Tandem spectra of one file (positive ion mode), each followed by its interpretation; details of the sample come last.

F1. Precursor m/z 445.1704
strong, >30%:
197.1176 [C11H17O3+]
medium, 10-30%:
445.1711 [precursor], 443.1822, 311.1523, 281.1742 [C16H25O4+ (C4H4O7 lost)], 263.1650 [C16H23O3+ (C4H6O8 lost)], 207.0656 [C11H11O4+], 179.1047, 149.0971, 127.0395 [C6H7O3+], 109.0289 [C6H5O2+]
weak, <10%:
443.1520, 147.0807 [C10H11O+], 121.1040
-> Ion C20H29O11+, likely [M+H]+ of C20H28O11; structure open. Confidence 0.78. RT = 2.2 min

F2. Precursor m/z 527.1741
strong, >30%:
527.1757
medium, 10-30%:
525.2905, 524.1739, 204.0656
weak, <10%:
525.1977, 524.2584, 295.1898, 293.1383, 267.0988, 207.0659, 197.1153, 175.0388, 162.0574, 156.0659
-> The ion is C22H32NaO13+. Another ion of the same compound would help confirm this. RT = 2.0 min

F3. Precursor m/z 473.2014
strong, >30%:
471.1838, 222.1135, 207.1380 [C13H19O2+], 207.0656 [C11H11O4+]
medium, 10-30%:
473.1974 [precursor], 385.1486 [C18H25O9+ (C4H8O2 lost)], 296.1260 [C15H20O6+•], 229.0853 [C14H13O3+], 227.1648 [C13H23O3+], 209.1526 [C13H21O2+], 189.1259, 177.0553 [C10H9O3+], 147.0428, 123.0806 [C8H11O+]
-> Best ion formula, uncertain: C22H33O11+. Confidence 0.65. RT = 2.2 min

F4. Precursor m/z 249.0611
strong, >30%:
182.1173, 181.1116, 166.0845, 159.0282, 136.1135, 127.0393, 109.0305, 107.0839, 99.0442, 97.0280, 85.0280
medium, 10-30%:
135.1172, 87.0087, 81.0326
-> Best ion formula, uncertain: C9H13O8+. Some main peaks are unassigned, so the spectrum may be mixed. RT = 2.5 min

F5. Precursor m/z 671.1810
strong, >30%:
347.0761 [C17H15O8+]
medium, 10-30%:
348.0804, 332.0521 [C16H12O8+•]
weak, <10%:
587.2471, 509.1320, 411.2022 [C21H31O8+], 349.0809, 333.0529, 301.0342 [C15H9O7+], 145.0501, 85.0274
-> Ion C29H35O18+, likely [M+H]+ of C29H34O18; structure open. Class: Flavonoids. Confidence 0.97. RT = 2.2 min.
Chance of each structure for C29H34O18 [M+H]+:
COc1cc(-c2oc3cc(O)c(OC)c(O)c3c(=O)c2OC2OC(COC3OC(CO)C(O)C(O)C3O)C(O)C(O)C2O)ccc1O, p=0.08
Limocitrin 3-O-sophoroside, COc1cc(-c2oc3c(OC)c(O)cc(O)c3c(=O)c2OC2OC(CO)C(O)C(O)C2OC2OC(CO)C(O)C(O)C2O)ccc1O, p=0.03
COc1cc(-c2oc3c(OC)c(O)cc(O)c3c(=O)c2OC2OC(COC3OC(CO)C(O)C(O)C3O)C(O)C(O)C2O)ccc1O (in silico), p=0.03
other, p=0.86

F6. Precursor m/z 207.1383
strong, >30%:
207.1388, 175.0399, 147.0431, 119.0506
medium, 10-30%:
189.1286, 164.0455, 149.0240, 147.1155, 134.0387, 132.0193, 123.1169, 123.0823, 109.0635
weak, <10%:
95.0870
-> Best ion formula, uncertain: C13H19O2+. RT = 2.2 min

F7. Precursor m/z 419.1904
strong, >30%:
419.1910 [precursor], 243.1600 [C13H23O4+ (C6H8O6 lost)], 169.1223 [C10H17O2+], 153.1277 [C10H17O+], 151.1103, 145.0498 [C6H9O4+], 127.0389 [C6H7O3+], 109.1007 [C8H13+]
medium, 10-30%:
176.0697, 159.0290 [C6H7O5+], 135.1162 [C10H15+], 123.1158 [C9H15+], 113.0971, 85.0279 [C4H5O2+]
-> Best ion formula, uncertain: C19H31O10+. A better scan would help confirm this. Confidence 0.68. RT = 2.4 min

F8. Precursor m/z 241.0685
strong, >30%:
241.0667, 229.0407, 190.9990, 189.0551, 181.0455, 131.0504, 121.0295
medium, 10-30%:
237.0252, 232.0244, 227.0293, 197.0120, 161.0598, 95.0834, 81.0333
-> Best ion formula, uncertain: C9H14NaO6+. A better scan would help confirm this. Some main peaks are unassigned, so the spectrum may be mixed. RT = 2.4 min

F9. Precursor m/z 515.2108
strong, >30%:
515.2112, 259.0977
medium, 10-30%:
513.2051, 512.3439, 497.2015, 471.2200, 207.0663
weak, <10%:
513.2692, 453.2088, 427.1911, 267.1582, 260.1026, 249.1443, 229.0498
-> Best ion formula, uncertain: C22H36NaO12+. RT = 2.5 min

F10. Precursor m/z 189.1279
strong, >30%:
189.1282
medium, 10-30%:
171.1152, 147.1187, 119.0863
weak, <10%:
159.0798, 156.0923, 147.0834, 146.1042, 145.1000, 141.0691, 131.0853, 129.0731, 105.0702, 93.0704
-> The ion is C13H17O+. A better scan would help confirm this. RT = 2.1 min

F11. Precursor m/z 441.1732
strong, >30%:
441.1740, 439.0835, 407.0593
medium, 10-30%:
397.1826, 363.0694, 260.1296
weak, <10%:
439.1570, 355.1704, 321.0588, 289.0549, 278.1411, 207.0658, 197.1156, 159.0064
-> Ion C19H30NaO10+, likely [M+Na]+ of C19H30O10; structure open. Some main peaks are unassigned, so the spectrum may be mixed. RT = 2.5 min

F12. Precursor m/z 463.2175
strong, >30%:
461.1913, 460.1860, 311.1511, 287.2226 [C16H31O4+ (C5H4O7 lost)], 175.1473 [C13H19+], 167.1064 [C10H15O2+], 149.0961 [C10H13O+], 145.0474, 133.1016 [C10H13+], 124.0749, 121.1009 [C9H13+], 119.0847 [C9H11+]
medium, 10-30%:
269.2125, 81.0708 [C6H9+]
-> Best ion formula, uncertain: C21H35O11+. Confidence 0.63. RT = 2.0 min

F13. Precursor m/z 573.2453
strong, >30%:
573.2440 [precursor], 349.1413, 207.0649 [C11H11O4+], 204.1013 [C12H14NO2+]
medium, 10-30%:
571.2777, 571.2383, 571.1940, 345.2426 [C22H33O3+], 234.1113, 229.0894 [C17H11N+•], 186.0927, 175.0385 [C10H7O3+], 127.0392 [C6H7O3+], 81.0317
-> Best ion formula, uncertain: C29H37N2O10+. A better scan would help confirm this. Confidence 0.72. RT = 2.5 min

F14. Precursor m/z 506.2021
strong, >30%:
326.1394 [C19H20NO4+ (C6H12O6 lost)], 177.0546 [C10H9O3+]
medium, 10-30%:
327.1398, 281.0797 [C17H13O4+], 259.0969 [C15H15O4+], 207.0649 [C11H11O4+], 178.0578, 145.0286 [C9H5O2+]
weak, <10%:
344.1476, 260.0987, 251.0673, 229.0849 [C14H13O3+], 150.0919 [C9H12NO+], 145.0645 [C10H9O+]
-> Best ion formula, uncertain: C25H32NO10+. Confidence 0.82. RT = 2.4 min

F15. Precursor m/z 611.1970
strong, >30%:
303.0861 [C16H15O6+], 287.0562
medium, 10-30%:
465.1452, 349.1410, 304.0917, 207.0652 [C11H11O4+], 177.0542 [C10H9O3+], 153.0184 [C7H5O4+], 147.0690, 85.0275 [C4H5O2+]
weak, <10%:
449.1368, 350.1454, 288.0587, 195.0310
-> Likely Hesperidin, COc1ccc(C2CC(=O)c3c(O)cc(OC4OC(COC5OC(C)C(O)C(O)C5O)C(O)C(O)C4O)cc3O2)cc1O or a close isomer (C28H34O15, [M+H]+). Class: Flavonoids. A better scan would help confirm this. Confidence 0.86. RT = 2.2 min.
Chance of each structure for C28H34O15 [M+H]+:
Hesperidin, COc1ccc(C2CC(=O)c3c(O)cc(OC4OC(COC5OC(C)C(O)C(O)C5O)C(O)C(O)C4O)cc3O2)cc1O, p=0.28
Clematin, COc1cc(C2CC(=O)c3c(O)cc(OC4OC(COC5OC(C)C(O)C(O)C5O)C(O)C(O)C4O)cc3O2)ccc1O, p=0.09
Neohesperidin, COc1ccc(C2CC(=O)c3c(O)cc(OC4OC(CO)C(O)C(O)C4OC4OC(C)C(O)C(O)C4O)cc3O2)cc1O, p=0.08
COc1cc(O)cc(C2CC(=O)c3c(O)cc(OC4OC(CO)C(O)C(O)C4OC4OC(C)C(O)C(O)C4O)cc3O2)c1, p=0.06
COc1ccc(C2CC(=O)c3c(O)cc(OC4OC(C)C(O)C(O)C4OC4OC(CO)C(O)C(O)C4O)cc3O2)cc1O, p=0.06
other, p=0.43

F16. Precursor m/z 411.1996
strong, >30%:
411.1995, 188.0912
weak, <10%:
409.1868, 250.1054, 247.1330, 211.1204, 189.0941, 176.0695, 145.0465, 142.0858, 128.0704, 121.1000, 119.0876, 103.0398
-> By mass alone: 142.0858 C7H12NO2+, 128.0704 C6H10NO2+. RT = 2.3 min

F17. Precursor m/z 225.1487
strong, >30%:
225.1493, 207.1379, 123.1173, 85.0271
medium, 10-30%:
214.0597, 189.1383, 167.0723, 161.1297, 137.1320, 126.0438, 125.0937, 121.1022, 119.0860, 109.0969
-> The ion is C13H21O3+. RT = 2.2 min

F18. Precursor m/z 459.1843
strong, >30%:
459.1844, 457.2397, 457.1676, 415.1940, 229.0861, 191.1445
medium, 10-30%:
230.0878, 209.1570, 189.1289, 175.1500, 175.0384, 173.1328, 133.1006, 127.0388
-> Precursor loses CO2 to 415.1940. By mass alone: 173.1328 C13H17+, 133.1006 C10H13+, 127.0388 C6H7O3+. RT = 2.1 min

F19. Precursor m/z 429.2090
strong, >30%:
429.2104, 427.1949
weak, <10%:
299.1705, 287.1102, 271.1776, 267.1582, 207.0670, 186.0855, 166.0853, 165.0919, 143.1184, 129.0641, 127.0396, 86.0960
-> By mass alone: 143.1184 C7H15N2O+, 86.0960 C5H12N+. RT = 2.1 min

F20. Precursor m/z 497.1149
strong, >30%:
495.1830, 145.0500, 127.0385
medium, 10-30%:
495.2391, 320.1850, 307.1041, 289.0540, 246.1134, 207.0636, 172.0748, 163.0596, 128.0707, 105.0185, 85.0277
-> By mass alone: 128.0707 C6H10NO2+, 105.0185 C3H5O4+. RT = 2.0 min

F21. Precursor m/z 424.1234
strong, >30%:
176.0705 [C10H10NO2+]
medium, 10-30%:
177.0738
weak, <10%:
424.1216 [precursor], 422.1812, 242.1175, 134.0600
-> Ion C19H22NO10+, likely [M+H]+ of C19H21NO10; structure open. Confidence 0.82. RT = 2.4 min.
Chance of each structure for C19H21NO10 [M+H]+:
Cn1c(=O)cc(OC2OC(COC(=O)CC(=O)O)C(O)C(O)C2O)c2ccccc21 (in silico), p=0.14
other, p=0.86

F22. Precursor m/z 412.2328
strong, >30%:
412.2344 [precursor], 188.0921 [C8H14NO4+], 128.0707 [C6H10NO2+]
medium, 10-30%:
190.1072 [C8H16NO4+], 189.0930, 149.0963 [C10H13O+], 142.0858 [C7H12NO2+]
weak, <10%:
410.1072, 167.1055, 162.0551 [C9H8NO2+], 131.0347 [C5H7O4+], 129.0748, 127.1130, 85.0285 [C4H5O2+]
-> Best ion formula, uncertain: C21H34NO7+. A better scan would help confirm this. Confidence 0.61. RT = 2.1 min

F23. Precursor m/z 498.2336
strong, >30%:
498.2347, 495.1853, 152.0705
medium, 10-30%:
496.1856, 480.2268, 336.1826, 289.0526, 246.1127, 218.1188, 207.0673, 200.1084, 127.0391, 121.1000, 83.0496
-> Best ion formula, uncertain: C24H36NO10+. A better scan would help confirm this. RT = 2.2 min

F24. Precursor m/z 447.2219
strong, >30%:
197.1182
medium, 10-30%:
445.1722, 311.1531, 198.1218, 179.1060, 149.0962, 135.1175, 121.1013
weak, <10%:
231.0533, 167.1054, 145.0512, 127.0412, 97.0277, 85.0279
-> Best ion formula, uncertain: C21H35O10+. A better scan would help confirm this. RT = 2.3 min

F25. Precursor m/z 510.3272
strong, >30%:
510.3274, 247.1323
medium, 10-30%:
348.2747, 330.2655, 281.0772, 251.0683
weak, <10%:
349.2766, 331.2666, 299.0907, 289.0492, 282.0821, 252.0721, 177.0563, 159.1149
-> The ion is C24H48NO10+. A better scan would help confirm this. RT = 2.3 min

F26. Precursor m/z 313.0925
strong, >30%:
151.0395 [C8H7O3+ (C6H10O5 lost)]
medium, 10-30%:
295.0810 [C14H15O7+ (H2O lost)]
weak, <10%:
311.1435, 300.0538, 293.1347, 191.0578, 190.1227, 177.0508, 169.0505 [C8H9O4+ (C6H8O4 lost)], 152.0433, 145.0540, 125.0583, 121.0996, 93.0686
-> Best ion formula, uncertain: C14H17O8+. Confidence 0.60. RT = 2.3 min

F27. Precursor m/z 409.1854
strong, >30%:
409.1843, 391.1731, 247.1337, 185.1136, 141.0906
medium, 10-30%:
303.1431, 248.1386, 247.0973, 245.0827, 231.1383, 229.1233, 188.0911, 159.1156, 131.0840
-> Ion C21H29O8+, likely [M+H]+ of C21H28O8; structure open. RT = 2.4 min

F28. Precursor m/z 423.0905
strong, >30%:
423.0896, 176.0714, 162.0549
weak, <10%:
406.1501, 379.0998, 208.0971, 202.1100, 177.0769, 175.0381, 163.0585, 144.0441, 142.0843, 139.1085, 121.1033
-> The ion is C17H20NaO11+. A better scan would help confirm this. Some main peaks are unassigned, so the spectrum may be mixed. RT = 2.3 min

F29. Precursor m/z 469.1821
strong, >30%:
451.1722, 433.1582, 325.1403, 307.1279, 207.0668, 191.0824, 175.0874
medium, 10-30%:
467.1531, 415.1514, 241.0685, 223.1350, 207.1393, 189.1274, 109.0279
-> Precursor loses H2O to 451.1722, C6H10O5 to 307.1279. RT = 2.3 min

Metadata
Organism: Citrus sinensis
MS platform: maXis 4G
Preparation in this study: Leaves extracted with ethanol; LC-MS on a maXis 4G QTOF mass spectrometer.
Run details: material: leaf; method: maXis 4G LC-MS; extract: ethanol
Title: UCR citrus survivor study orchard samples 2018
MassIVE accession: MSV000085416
